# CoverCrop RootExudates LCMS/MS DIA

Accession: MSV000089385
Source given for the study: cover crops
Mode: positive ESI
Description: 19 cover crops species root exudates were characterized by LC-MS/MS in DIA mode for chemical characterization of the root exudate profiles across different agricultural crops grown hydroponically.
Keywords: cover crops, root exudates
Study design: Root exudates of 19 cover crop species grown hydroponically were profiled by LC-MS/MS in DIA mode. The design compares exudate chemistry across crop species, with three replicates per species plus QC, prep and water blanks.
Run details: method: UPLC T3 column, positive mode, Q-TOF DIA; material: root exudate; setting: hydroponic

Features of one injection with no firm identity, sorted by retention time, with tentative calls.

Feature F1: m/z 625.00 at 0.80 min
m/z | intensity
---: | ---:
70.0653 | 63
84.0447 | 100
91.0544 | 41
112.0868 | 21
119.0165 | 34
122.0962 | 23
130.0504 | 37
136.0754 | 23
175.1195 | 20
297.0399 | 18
Likely inorganic or metal-containing ion. This scan alone may not settle the call. Estimated probability 0.78.

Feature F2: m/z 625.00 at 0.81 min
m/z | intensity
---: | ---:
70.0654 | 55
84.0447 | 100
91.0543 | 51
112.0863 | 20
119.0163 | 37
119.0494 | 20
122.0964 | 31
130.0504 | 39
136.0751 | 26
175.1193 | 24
Likely inorganic or metal-containing ion. This scan alone may not settle the call. Estimated probability 0.78.

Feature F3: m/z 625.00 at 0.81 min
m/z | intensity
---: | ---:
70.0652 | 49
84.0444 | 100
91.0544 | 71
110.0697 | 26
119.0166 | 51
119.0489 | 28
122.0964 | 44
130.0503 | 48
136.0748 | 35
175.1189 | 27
Likely inorganic or metal-containing ion. This scan alone may not settle the call. Estimated probability 0.78.

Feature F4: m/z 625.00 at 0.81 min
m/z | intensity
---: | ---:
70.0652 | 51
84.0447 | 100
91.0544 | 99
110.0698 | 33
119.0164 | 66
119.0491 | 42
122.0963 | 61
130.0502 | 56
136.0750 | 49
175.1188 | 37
Likely inorganic or metal-containing ion. This scan alone may not settle the call. Estimated probability 0.78.

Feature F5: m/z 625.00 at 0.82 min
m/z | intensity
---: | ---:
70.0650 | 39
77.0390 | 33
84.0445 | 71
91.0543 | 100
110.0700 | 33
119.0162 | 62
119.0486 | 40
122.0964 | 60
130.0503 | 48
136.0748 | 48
Likely inorganic or metal-containing ion. This scan alone may not settle the call. Estimated probability 0.78.

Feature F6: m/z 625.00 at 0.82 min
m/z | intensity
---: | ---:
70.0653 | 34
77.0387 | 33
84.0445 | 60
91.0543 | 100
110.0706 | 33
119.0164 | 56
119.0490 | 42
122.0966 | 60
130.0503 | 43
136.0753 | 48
Likely inorganic or metal-containing ion. This scan alone may not settle the call. Estimated probability 0.78.

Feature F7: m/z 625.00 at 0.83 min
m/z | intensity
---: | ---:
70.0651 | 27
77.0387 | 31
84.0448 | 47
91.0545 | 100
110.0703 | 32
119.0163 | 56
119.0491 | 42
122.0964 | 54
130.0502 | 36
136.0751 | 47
Likely inorganic or metal-containing ion. This scan alone may not settle the call. Estimated probability 0.78.

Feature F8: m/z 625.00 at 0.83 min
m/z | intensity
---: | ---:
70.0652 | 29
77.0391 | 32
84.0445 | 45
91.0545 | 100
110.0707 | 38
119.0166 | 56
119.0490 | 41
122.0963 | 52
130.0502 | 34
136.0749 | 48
Likely inorganic or metal-containing ion. This scan alone may not settle the call. Estimated probability 0.78.

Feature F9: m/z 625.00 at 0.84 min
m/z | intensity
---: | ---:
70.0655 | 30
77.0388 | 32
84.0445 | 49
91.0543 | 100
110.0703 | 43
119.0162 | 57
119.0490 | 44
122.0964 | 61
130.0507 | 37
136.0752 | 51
Likely inorganic or metal-containing ion. This scan alone may not settle the call. Estimated probability 0.78.

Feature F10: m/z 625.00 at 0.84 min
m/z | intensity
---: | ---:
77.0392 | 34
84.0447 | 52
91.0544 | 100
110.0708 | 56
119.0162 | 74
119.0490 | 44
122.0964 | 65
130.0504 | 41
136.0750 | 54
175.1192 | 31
Likely inorganic or metal-containing ion. This scan alone may not settle the call. Estimated probability 0.78.

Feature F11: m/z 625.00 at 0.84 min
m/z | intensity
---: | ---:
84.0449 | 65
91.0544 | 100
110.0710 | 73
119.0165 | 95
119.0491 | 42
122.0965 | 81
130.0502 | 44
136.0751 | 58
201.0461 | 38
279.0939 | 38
Likely inorganic or metal-containing ion. This scan alone may not settle the call. Estimated probability 0.78.

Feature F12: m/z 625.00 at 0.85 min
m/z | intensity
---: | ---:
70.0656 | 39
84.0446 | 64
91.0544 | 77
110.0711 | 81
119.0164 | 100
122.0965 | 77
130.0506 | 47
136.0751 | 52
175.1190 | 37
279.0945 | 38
Likely inorganic or metal-containing ion. This scan alone may not settle the call. Estimated probability 0.78.

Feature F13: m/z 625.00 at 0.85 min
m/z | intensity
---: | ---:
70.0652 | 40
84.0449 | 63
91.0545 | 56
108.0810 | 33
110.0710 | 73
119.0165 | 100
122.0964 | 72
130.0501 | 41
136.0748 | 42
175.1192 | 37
Likely inorganic or metal-containing ion. This scan alone may not settle the call. Estimated probability 0.78.

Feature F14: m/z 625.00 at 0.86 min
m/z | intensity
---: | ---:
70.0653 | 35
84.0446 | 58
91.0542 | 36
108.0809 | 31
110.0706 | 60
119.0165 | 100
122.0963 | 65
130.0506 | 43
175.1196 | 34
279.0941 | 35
Likely inorganic or metal-containing ion. This scan alone may not settle the call. Estimated probability 0.78.

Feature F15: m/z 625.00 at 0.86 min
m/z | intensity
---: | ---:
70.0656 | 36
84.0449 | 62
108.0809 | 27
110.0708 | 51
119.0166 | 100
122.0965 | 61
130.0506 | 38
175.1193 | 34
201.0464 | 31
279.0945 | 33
Likely inorganic or metal-containing ion. This scan alone may not settle the call. Estimated probability 0.78.
